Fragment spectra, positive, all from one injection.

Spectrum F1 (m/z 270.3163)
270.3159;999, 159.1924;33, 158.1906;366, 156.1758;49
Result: [M]+ of C18H40N, probably Dimethyldioctylammonium, CCCCCCCC[N+](C)(C)CCCCCCCC. Class: Organonitrogen compounds. Retention time: 401 s.
Chance of each structure for C18H40N [M]+: Dimethyldioctylammonium, CCCCCCCC[N+](C)(C)CCCCCCCC (0.83) | other (0.17)

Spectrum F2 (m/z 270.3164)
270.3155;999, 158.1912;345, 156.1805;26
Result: [M]+ of C18H40N, probably Dimethyldioctylammonium, CCCCCCCC[N+](C)(C)CCCCCCCC. Class: Organonitrogen compounds. A better scan would help confirm this. Retention time: 403 s.
Chance of each structure for C18H40N [M]+: Dimethyldioctylammonium, CCCCCCCC[N+](C)(C)CCCCCCCC (0.77) | other (0.23)

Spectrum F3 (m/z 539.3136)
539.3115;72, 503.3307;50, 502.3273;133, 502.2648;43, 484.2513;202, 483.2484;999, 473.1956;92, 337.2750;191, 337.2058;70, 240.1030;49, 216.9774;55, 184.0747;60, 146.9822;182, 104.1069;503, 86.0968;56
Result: Fragments with one fitting formula: 104.1069 C5H14NO+, 86.0968 C5H12N+. Retention time: 410 s.

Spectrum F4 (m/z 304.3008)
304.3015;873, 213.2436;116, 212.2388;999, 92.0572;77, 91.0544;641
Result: The ion is C21H38N+. A better scan would help confirm this. Retention time: 414 s.

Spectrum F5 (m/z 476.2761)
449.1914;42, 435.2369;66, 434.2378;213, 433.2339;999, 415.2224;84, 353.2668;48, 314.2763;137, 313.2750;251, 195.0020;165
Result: Assigned ions: 433.2339 C19H39NaO7P+, 415.2224 C19H37NaO6P+, 353.2668 C19H38NaO4+, 195.0020 C3H9NaO6P+. A weak lead: LPE 16:0, C21H44NO7P, [M+Na]+. Retention time: 419 s.

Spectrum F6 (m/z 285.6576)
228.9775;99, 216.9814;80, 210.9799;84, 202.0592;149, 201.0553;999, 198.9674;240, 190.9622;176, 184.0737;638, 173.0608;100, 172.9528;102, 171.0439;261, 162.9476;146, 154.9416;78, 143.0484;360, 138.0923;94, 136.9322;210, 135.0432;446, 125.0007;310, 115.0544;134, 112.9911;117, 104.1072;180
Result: No confident match or formula. Retention time: 421 s.

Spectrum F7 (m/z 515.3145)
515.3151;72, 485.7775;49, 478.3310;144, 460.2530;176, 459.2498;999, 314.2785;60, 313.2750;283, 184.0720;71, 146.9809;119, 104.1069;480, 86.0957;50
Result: Losses from the precursor: C4H8 to 459.2498. Fragments with one fitting formula: 104.1069 C5H14NO+. Retention time: 422 s.

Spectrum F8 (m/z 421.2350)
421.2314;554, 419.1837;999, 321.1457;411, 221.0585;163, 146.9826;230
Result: Ion formula probably C18H39NaO7P+. A better scan would help confirm this. Retention time: 439 s.

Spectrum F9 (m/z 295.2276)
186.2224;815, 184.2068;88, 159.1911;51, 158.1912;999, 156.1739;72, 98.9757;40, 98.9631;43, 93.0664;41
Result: The ion is C18H31O3+. A better scan would help confirm this. Some main peaks are unassigned, so the spectrum may be mixed. Retention time: 439 s.

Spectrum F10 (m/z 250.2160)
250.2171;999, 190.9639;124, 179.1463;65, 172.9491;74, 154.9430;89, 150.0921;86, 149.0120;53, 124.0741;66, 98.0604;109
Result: Ion formula probably C16H28NO+. A better scan would help confirm this. Retention time: 447 s.

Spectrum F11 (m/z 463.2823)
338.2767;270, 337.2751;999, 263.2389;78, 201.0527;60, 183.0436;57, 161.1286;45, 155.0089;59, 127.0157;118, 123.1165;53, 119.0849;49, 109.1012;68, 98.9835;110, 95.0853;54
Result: The ion is C23H44O7P+. Retention time: 448 s.

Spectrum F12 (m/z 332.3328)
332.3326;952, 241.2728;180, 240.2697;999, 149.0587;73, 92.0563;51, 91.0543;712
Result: The ion is C23H42N+. A better scan would help confirm this. Retention time: 455 s.

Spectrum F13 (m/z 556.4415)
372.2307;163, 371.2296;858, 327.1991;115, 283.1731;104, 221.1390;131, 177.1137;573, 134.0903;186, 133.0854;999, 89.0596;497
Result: The ion is C28H62NO9+. A better scan would help confirm this. Retention time: 465 s.

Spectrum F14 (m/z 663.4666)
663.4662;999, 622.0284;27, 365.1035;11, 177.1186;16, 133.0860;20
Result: Ion formula probably C33H68NaO11+. This ion alone may not settle the call. Retention time: 485 s.

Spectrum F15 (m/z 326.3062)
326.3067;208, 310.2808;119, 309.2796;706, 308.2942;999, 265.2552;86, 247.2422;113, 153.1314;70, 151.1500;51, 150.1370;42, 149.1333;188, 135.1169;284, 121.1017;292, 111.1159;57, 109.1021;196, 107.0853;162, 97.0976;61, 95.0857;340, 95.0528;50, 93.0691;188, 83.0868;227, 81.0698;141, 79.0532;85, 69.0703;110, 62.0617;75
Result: Main product ions: 309.2796 C20H37O2+, 308.2942 C20H38NO+. A weak lead: NAE 18:1, C20H39NO2, [M+H]+. Retention time: 491 s.

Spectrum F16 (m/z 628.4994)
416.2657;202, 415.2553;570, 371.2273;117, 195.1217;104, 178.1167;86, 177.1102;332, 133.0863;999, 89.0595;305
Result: Likely formula C32H66O10 ([M+NH4]+, ion C32H70NO10+). Class: Organooxygen compounds. Retention time: 508 s.
Chance of each structure for C32H66O10 [M+NH4]+: CCCCCCCCCCCCCCOCCOCCOCCOCCOCCOCCOCCOCCOCCO (0.29) | CCCCCCCCCCCCC(C)OCCOCCOCCOCCOCCOCCOCCOCCOCCO (in silico) (0.04) | other (0.67)

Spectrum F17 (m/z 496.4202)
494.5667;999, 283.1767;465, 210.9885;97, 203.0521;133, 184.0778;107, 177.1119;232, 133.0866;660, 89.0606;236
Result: Likely formula C26H54O7 ([M+NH4]+, ion C26H58NO7+). Retention time: 511 s.

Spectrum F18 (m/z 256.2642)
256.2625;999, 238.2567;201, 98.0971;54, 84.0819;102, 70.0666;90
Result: The ion is C16H34NO+. A better scan would help confirm this. Retention time: 552 s.

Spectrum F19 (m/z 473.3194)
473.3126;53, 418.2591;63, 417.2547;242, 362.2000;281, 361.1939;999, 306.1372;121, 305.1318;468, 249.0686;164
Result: Likely formula C29H45O3P ([M+H]+, ion C29H46O3P+). Retention time: 588 s.

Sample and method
Source given for the study: food metagenome
MS platform: maXis
Sample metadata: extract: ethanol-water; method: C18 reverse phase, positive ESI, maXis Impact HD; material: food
Study: GFOP - Food - Plate1-26;28
Tags: Food, Global FoodOmics, GFOP, Beverage
